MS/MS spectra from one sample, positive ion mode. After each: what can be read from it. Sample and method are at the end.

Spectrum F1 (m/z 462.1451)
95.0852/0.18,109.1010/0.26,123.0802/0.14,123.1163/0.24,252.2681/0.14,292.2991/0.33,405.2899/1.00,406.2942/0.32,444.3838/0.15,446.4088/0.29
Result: Tentative composition C22H30ClNNaO4S+. RT = 44.7 min

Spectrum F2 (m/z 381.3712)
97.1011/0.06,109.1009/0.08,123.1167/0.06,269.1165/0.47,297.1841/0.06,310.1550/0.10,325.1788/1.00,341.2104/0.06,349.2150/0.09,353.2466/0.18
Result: Low-mass fragments fit 123.1167 C9H15+, 109.1009 C8H13+, 97.1011 C7H13+. No confident formula. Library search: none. RT = 44.9 min

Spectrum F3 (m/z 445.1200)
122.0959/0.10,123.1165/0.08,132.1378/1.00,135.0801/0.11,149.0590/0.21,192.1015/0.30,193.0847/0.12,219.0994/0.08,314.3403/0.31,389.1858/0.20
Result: Low-mass fragments fit 132.1378 C7H18NO+, 123.1165 C9H15+, 122.0959 C8H12N+. No confident formula. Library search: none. RT = 44.2 min

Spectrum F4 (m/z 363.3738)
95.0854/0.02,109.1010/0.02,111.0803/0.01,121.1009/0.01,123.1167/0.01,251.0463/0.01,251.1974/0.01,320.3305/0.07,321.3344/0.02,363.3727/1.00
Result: Low-mass fragments fit 123.1167 C9H15+, 121.1009 C9H13+, 109.1010 C8H13+, 95.0854 C7H11+. No confident formula. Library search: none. RT = 45.6 min

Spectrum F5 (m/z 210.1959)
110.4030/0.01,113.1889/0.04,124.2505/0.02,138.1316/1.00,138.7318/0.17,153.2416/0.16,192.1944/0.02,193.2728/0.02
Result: Composition C12H24N3+; not identified further. A better scan would help confirm this. Much of the strong signal is not assigned to this ion. RT = 45.3 min

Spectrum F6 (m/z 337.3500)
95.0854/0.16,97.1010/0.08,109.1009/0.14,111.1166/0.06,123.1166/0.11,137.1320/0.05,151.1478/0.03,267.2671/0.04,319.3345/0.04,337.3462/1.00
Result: Low-mass fragments fit 137.1320 C10H17+, 123.1166 C9H15+, 111.1166 C8H15+, 109.1009 C8H13+, 97.1010 C7H13+, 95.0854 C7H11+. No confident formula. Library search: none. RT = 43.6 min

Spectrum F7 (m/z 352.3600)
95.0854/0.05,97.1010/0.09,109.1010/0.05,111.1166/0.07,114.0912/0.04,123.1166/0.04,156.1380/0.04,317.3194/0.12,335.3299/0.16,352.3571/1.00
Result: Low-mass fragments fit 123.1166 C9H15+, 111.1166 C8H15+, 109.1010 C8H13+, 97.1010 C7H13+, 95.0854 C7H11+. No confident formula. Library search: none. RT = 44.3 min

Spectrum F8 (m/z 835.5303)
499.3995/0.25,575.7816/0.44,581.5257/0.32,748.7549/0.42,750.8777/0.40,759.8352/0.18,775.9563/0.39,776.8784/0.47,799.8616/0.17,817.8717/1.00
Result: Tentative composition C48H76NaO10+. Much of the strong signal is not assigned to this ion. RT = 45.9 min

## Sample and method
Species: Homo sapiens
Mass spectrometer: LTQ Orbitrap Velos
Preparation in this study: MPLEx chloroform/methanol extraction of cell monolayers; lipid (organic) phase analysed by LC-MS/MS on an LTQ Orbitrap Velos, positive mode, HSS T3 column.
Time: 24 h
Material: primary human airway epithelial cells
Treatment: icMERS-CoV infection
Method: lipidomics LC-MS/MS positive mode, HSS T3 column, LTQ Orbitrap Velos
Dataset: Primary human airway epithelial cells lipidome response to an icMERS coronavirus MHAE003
